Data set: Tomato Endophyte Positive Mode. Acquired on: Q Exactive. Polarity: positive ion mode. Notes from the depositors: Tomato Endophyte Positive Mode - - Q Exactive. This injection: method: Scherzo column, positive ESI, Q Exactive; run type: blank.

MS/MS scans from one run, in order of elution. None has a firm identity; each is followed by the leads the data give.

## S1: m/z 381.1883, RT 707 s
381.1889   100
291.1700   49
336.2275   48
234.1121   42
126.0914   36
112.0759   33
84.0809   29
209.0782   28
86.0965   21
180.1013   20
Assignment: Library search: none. Formula: undetermined. By mass alone: 126.0914 C7H12NO+, 112.0759 C6H10NO+, 86.0965 C5H12N+, 84.0809 C5H10N+.

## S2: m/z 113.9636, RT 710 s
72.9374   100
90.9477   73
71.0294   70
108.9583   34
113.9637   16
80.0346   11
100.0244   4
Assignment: Reads as iron adduct ion (FeC2H4NO+). Estimated probability 0.97.

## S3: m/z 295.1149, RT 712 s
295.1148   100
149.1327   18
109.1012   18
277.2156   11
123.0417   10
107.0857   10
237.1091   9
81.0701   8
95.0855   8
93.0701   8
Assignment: Tentative composition C13H20NaO6+. Another ion of the same compound would help confirm this. Estimated probability 0.86.
Annotated peaks: 81.0701: C6H9+ | 93.0701: C7H9+ | 95.0855: C7H11+ | 107.0857: C8H11+ | 109.1012: C8H13+ | 123.0417: C5H8NaO2+ | 149.1327: C11H17+ | 237.1091: C11H18NaO4+ loss of C2H2O2 | 295.1148: C13H20NaO6+ (precursor)

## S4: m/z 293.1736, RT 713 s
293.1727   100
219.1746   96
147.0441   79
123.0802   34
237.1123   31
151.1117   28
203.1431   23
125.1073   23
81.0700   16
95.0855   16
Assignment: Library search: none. Tentative formulas, best first: C17H25O4+ (87% of fragment height). Precursor loses C4H8 to 237.1123. By mass alone: 151.1117 C10H15O+, 125.1073 C7H13N2+, 123.0802 C8H11O+, 95.0855 C7H11+, 81.0700 C6H9+.

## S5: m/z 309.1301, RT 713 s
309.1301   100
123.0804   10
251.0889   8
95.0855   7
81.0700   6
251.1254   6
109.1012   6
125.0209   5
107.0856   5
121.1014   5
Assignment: Tentative composition C14H22NaO6+. The call may need more than this one scan. Estimated probability 0.63.
Annotated peaks: 81.0700: C6H9+ | 95.0855: C7H11+ | 107.0856: C8H11+ | 109.1012: C8H13+ | 121.1014: C9H13+ | 123.0804: C8H11O+ | 125.0209: C4H6NaO3+ | 251.0889: C11H16NaO5+ loss of C3H6O | 251.1254: C12H20NaO4+ loss of C2H2O2 | 309.1301: C14H22NaO6+ (precursor)

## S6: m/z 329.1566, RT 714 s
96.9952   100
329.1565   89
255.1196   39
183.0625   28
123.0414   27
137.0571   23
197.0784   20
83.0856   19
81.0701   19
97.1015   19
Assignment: Tentative composition C14H26NaO7+. Another ion of the same compound would help confirm this. Estimated probability 0.70.
Annotated peaks: 81.0701: C6H9+ | 83.0856: C6H11+ | 97.1015: C7H13+ | 123.0414: C5H8NaO2+ | 137.0571: C6H10NaO2+ | 183.0625: C7H12NaO4+ | 197.0784: C8H14NaO4+ | 255.1196: C11H20NaO5+ loss of C3H6O2 | 329.1565: C14H26NaO7+ (precursor)

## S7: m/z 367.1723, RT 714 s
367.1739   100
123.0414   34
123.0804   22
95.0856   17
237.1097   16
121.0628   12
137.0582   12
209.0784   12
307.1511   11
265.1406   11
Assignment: Likely formula C17H28O7 ([M+Na]+, ion C17H28NaO7+). Estimated probability 0.75.
Annotated peaks: 95.0856: C7H11+ | 121.0628: C6H10NaO+ | 123.0414: C5H8NaO2+ | 123.0804: C8H11O+ | 137.0582: C6H10NaO2+ | 209.0784: C9H14NaO4+ | 237.1097: C11H18NaO4+ | 265.1406: C13H22NaO4+ | 307.1511: C15H24NaO5+ loss of C2H4O2 | 367.1739: C17H28NaO7+ (precursor)

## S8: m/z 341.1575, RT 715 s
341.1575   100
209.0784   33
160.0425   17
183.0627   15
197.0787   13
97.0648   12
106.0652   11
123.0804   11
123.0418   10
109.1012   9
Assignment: Tentative composition C15H26NaO7+. Estimated probability 0.60.
Annotated peaks: 97.0648: C6H9O+ | 109.1012: C8H13+ | 123.0418: C5H8NaO2+ | 123.0804: C8H11O+ | 183.0627: C7H12NaO4+ | 197.0787: C8H14NaO4+ | 209.0784: C9H14NaO4+ | 341.1575: C15H26NaO7+ (precursor)

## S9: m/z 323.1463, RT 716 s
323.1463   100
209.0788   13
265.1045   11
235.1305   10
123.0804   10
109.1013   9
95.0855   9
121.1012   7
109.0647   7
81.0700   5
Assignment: Likely formula C15H24O6 ([M+Na]+, ion C15H24NaO6+). Estimated probability 0.86.
Annotated peaks: 81.0700: C6H9+ | 95.0855: C7H11+ | 109.0647: C7H9O+ | 109.1013: C8H13+ | 121.1012: C9H13+ | 123.0804: C8H11O+ | 209.0788: C9H14NaO4+ | 235.1305: C12H20NaO3+ loss of C3H4O3 | 265.1045: C12H18NaO5+ loss of C3H6O | 323.1463: C15H24NaO6+ (precursor)
Ranked candidates for C15H24O6 [M+Na]+: 4,5-bis(prop-2-enoxy)-6-(prop-2-enoxymethyl)oxane-2,3-diol, C=CCOCC1OC(O)C(O)C(OCC=C)C1OCC=C, p=6% | C=C(C)C1(O)C2OC(C)(C)OC2COC12COC(C)(C)O2, p=5% | something else, p=89%

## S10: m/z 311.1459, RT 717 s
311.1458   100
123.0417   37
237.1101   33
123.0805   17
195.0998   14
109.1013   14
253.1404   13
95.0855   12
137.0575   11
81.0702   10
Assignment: Likely formula C14H24O6 ([M+Na]+, ion C14H24NaO6+). Estimated probability 0.76.
Annotated peaks: 81.0702: C6H9+ | 95.0855: C7H11+ | 109.1013: C8H13+ | 123.0417: C5H8NaO2+ | 123.0805: C8H11O+ | 137.0575: C6H10NaO2+ | 195.0998: C9H16NaO3+ | 237.1101: C11H18NaO4+ loss of C3H6O2 | 253.1404: C12H22NaO4+ loss of C2H2O2 | 311.1458: C14H24NaO6+ (precursor)

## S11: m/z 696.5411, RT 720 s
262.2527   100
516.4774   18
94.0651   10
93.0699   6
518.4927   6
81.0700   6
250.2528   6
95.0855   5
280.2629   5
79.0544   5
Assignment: A weak lead: HexCer 34:3;O2, C40H73NO8, [M+H]+. Estimated probability 0.56.
Annotated peaks: 79.0544: C6H7+ | 81.0700: C6H9+ | 93.0699: C7H9+ | 94.0651: C6H8N+ | 95.0855: C7H11+ | 250.2528: C17H32N+ | 262.2527: C18H32N+ | 280.2629: C18H34NO+ | 516.4774: C34H62NO2+ | 518.4927: C34H64NO2+

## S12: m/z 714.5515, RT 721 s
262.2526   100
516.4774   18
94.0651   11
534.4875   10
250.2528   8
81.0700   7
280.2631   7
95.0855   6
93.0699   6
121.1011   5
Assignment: A weak lead: HexCer 34:2;O3, C40H75NO9, [M+H]+. Estimated probability 0.62.
Annotated peaks: 81.0700: C6H9+ | 93.0699: C7H9+ | 94.0651: C6H8N+ | 95.0855: C7H11+ | 121.1011: C9H13+ | 250.2528: C17H32N+ | 262.2526: C18H32N+ | 280.2631: C18H34NO+ | 516.4774: C34H62NO2+ | 534.4875: C34H64NO3+

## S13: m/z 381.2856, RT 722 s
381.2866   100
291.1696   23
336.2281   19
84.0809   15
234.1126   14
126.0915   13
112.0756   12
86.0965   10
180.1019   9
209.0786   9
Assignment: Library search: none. Formula: undetermined. Precursor loses C2H7N to 336.2281. By mass alone: 126.0915 C7H12NO+, 112.0756 C6H10NO+, 86.0965 C5H12N+, 84.0809 C5H10N+.

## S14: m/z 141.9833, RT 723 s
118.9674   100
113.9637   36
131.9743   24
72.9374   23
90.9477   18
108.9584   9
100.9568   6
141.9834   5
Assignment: Reads as inorganic or metal-containing ion. Estimated probability 0.80.

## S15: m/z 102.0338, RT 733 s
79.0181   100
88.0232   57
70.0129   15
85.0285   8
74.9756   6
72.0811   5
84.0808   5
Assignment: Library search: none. Formula: undetermined.

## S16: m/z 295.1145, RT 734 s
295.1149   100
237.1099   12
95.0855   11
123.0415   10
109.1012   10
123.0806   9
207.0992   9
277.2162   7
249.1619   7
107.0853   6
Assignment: Tentative composition C13H20NaO6+. A better scan would help confirm this. Estimated probability 0.73.
Annotated peaks: 95.0855: C7H11+ | 107.0853: C8H11+ | 109.1012: C8H13+ | 123.0415: C5H8NaO2+ | 123.0806: C8H11O+ | 207.0992: C10H16NaO3+ loss of C3H4O3 | 237.1099: C11H18NaO4+ loss of C2H2O2 | 295.1149: C13H20NaO6+ (precursor)

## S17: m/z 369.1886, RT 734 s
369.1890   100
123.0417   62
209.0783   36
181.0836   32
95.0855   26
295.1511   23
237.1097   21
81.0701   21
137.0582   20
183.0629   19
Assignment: Likely formula C17H30O7 ([M+Na]+, ion C17H30NaO7+). Estimated probability 0.71.
Annotated peaks: 81.0701: C6H9+ | 95.0855: C7H11+ | 123.0417: C5H8NaO2+ | 137.0582: C6H10NaO2+ | 181.0836: C8H14NaO3+ | 183.0629: C7H12NaO4+ | 209.0783: C9H14NaO4+ | 237.1097: C11H18NaO4+ | 295.1511: C14H24NaO5+ loss of C3H6O2 | 369.1890: C17H30NaO7+ (precursor)

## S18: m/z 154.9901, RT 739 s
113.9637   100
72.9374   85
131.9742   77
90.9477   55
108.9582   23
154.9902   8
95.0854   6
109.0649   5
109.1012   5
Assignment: Reads as inorganic or metal-containing ion. Estimated probability 0.80.

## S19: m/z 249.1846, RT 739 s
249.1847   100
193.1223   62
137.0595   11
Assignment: Likely 3',5'-Bis(tert-butyl)-4'-hydroxyacetophenone, CC(=O)c1cc(C(C)(C)C)c(O)c(C(C)(C)C)c1 (C16H24O2, [M+H]+). Estimated probability 0.83.
Annotated peaks: 137.0595: C8H9O2+ | 193.1223: C12H17O2+ (*c1cc(C(C)=O)cc(C(C)(C)C)c1O) | 249.1847: C16H25O2+ (precursor)
Ranked candidates for C16H24O2 [M+H]+: 3',5'-Bis(tert-butyl)-4'-hydroxyacetophenone, CC(=O)c1cc(C(C)(C)C)c(O)c(C(C)(C)C)c1, p=83% | 1-(3,5-dibutyl-4-hydroxyphenyl)ethanone, CCCCc1cc(C(C)=O)cc(CCCC)c1O, p=4% | something else, p=13%

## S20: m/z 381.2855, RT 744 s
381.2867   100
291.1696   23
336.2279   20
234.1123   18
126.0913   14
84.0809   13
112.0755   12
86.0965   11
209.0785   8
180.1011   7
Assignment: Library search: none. Formula: undetermined. Precursor loses C2H7N to 336.2279. By mass alone: 126.0913 C7H12NO+, 112.0755 C6H10NO+, 86.0965 C5H12N+, 84.0809 C5H10N+.

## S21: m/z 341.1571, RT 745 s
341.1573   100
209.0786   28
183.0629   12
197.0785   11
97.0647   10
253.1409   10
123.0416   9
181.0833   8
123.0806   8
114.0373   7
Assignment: Tentative composition C15H26NaO7+. Estimated probability 0.60.
Annotated peaks: 97.0647: C6H9O+ | 123.0416: C5H8NaO2+ | 123.0806: C8H11O+ | 181.0833: C8H14NaO3+ | 183.0629: C7H12NaO4+ | 197.0785: C8H14NaO4+ | 209.0786: C9H14NaO4+ | 253.1409: C12H22NaO4+ loss of C3H4O3 | 341.1573: C15H26NaO7+ (precursor)

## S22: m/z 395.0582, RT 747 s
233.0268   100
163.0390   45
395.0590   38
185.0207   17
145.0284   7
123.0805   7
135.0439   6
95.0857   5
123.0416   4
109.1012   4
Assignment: [M+Na]+ of C15H16O11; best candidate, uncertain: 2-O-caffeoylglucaric acid, O=C(C=Cc1ccc(O)c(O)c1)OC(C(=O)O)C(O)C(O)C(O)C(=O)O. Likely class: Organooxygen compounds. Estimated probability 0.58.
Annotated peaks: 95.0857: C7H11+ | 109.1012: C8H13+ | 123.0416: C5H8NaO2+ | 123.0805: C8H11O+ | 135.0439: C8H7O2+ | 145.0284: C9H5O2+ | 163.0390: C9H7O3+ | 185.0207: C9H6NaO3+ | 233.0268: C6H10NaO8+ | 395.0590: C15H16NaO11+ (precursor)
Ranked candidates for C15H16O11 [M+Na]+: 2-O-caffeoylglucaric acid, O=C(C=Cc1ccc(O)c(O)c1)OC(C(=O)O)C(O)C(O)C(O)C(=O)O, p=58% | O=C(C=Cc1ccc(O)c(O)c1)OC(=O)C(O)C(O)C(O)C(O)C(=O)O, p=4% | something else, p=38%

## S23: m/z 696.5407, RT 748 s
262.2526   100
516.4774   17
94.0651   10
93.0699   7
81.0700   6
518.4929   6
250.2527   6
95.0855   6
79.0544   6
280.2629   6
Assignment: A weak lead: HexCer 34:3;O2, C40H73NO8, [M+H]+. Estimated probability 0.56.
Annotated peaks: 79.0544: C6H7+ | 81.0700: C6H9+ | 93.0699: C7H9+ | 94.0651: C6H8N+ | 95.0855: C7H11+ | 250.2527: C17H32N+ | 262.2526: C18H32N+ | 280.2629: C18H34NO+ | 516.4774: C34H62NO2+ | 518.4929: C34H64NO2+

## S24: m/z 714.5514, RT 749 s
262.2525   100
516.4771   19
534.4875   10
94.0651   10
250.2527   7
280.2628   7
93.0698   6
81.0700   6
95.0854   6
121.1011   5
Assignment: A weak lead: HexCer 34:2;O3, C40H75NO9, [M+H]+. Estimated probability 0.62.
Annotated peaks: 81.0700: C6H9+ | 93.0698: C7H9+ | 94.0651: C6H8N+ | 95.0854: C7H11+ | 121.1011: C9H13+ | 250.2527: C17H32N+ | 262.2525: C18H32N+ | 280.2628: C18H34NO+ | 516.4771: C34H62NO2+ | 534.4875: C34H64NO3+

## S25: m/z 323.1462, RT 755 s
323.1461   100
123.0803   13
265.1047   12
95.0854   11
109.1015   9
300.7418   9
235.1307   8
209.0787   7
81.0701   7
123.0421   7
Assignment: Likely formula C15H24O6 ([M+Na]+, ion C15H24NaO6+). Estimated probability 0.80.
Annotated peaks: 81.0701: C6H9+ | 95.0854: C7H11+ | 109.1015: C8H13+ | 123.0421: C5H8NaO2+ | 123.0803: C8H11O+ | 209.0787: C9H14NaO4+ | 235.1307: C12H20NaO3+ loss of C3H4O3 | 265.1047: C12H18NaO5+ loss of C3H6O | 323.1461: C15H24NaO6+ (precursor)

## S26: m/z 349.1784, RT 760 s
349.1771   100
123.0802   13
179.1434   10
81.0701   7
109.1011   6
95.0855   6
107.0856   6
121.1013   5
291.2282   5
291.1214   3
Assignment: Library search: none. Tentative formulas, best first: C18H26ClN4O+ (83% of fragment height). By mass alone: 123.0802 C8H11O+, 121.1013 C9H13+, 109.1011 C8H13+, 107.0856 C8H11+, 95.0855 C7H11+, 81.0701 C6H9+.

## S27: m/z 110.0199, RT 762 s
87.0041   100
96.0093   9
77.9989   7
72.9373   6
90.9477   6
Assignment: Reads as magnesium adduct ion (MgC2H4N3O+). Estimated probability 0.92.

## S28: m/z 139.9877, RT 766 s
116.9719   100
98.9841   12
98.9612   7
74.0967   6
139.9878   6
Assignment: Reads as inorganic or metal-containing ion. Estimated probability 0.80.

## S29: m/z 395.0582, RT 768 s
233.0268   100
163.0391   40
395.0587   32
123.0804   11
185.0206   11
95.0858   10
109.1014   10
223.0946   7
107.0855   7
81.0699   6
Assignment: [M+Na]+ of C15H16O11; best candidate, uncertain: 2-O-caffeoylglucaric acid, O=C(C=Cc1ccc(O)c(O)c1)OC(C(=O)O)C(O)C(O)C(O)C(=O)O. Likely class: Organooxygen compounds. Estimated probability 0.56.
Annotated peaks: 81.0699: C6H9+ | 95.0858: C7H11+ | 107.0855: C8H11+ | 109.1014: C8H13+ | 123.0804: C8H11O+ | 163.0391: C9H7O3+ | 185.0206: C9H6NaO3+ | 233.0268: C6H10NaO8+ | 395.0587: C15H16NaO11+ (precursor)
Ranked candidates for C15H16O11 [M+Na]+: 2-O-caffeoylglucaric acid, O=C(C=Cc1ccc(O)c(O)c1)OC(C(=O)O)C(O)C(O)C(O)C(=O)O, p=56% | O=C(C=Cc1ccc(O)c(O)c1)OC(=O)C(O)C(O)C(O)C(O)C(=O)O, p=4% | something else, p=40%

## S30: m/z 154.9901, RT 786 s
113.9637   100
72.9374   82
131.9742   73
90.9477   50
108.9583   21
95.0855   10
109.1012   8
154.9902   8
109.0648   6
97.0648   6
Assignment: Reads as inorganic or metal-containing ion. Estimated probability 0.80.

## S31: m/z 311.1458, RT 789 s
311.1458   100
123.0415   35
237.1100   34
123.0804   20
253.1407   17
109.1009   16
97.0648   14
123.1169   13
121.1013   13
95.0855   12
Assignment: Likely formula C14H24O6 ([M+Na]+, ion C14H24NaO6+). A better scan would help confirm this. Estimated probability 0.72.
Annotated peaks: 95.0855: C7H11+ | 97.0648: C6H9O+ | 109.1009: C8H13+ | 121.1013: C9H13+ | 123.0415: C5H8NaO2+ | 123.0804: C8H11O+ | 123.1169: C9H15+ | 237.1100: C11H18NaO4+ loss of C3H6O2 | 253.1407: C12H22NaO4+ loss of C2H2O2 | 311.1458: C14H24NaO6+ (precursor)

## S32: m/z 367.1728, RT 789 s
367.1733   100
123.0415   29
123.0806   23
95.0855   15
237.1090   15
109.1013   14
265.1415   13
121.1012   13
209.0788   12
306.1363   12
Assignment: Likely formula C17H28O7 ([M+Na]+, ion C17H28NaO7+). Estimated probability 0.75.
Annotated peaks: 95.0855: C7H11+ | 109.1013: C8H13+ | 121.1012: C9H13+ | 123.0415: C5H8NaO2+ | 123.0806: C8H11O+ | 209.0788: C9H14NaO4+ | 237.1090: C11H18NaO4+ | 265.1415: C13H22NaO4+ | 367.1733: C17H28NaO7+ (precursor)

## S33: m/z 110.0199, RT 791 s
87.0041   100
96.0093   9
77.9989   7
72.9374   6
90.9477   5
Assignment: Reads as magnesium adduct ion (MgC2H4N3O+). Estimated probability 0.92.

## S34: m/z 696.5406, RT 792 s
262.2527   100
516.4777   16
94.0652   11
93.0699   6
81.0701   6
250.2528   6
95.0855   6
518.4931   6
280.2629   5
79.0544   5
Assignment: A weak lead: HexCer 34:3;O2, C40H73NO8, [M+H]+. Estimated probability 0.56.
Annotated peaks: 79.0544: C6H7+ | 81.0701: C6H9+ | 93.0699: C7H9+ | 94.0652: C6H8N+ | 95.0855: C7H11+ | 250.2528: C17H32N+ | 262.2527: C18H32N+ | 280.2629: C18H34NO+ | 516.4777: C34H62NO2+ | 518.4931: C34H64NO2+
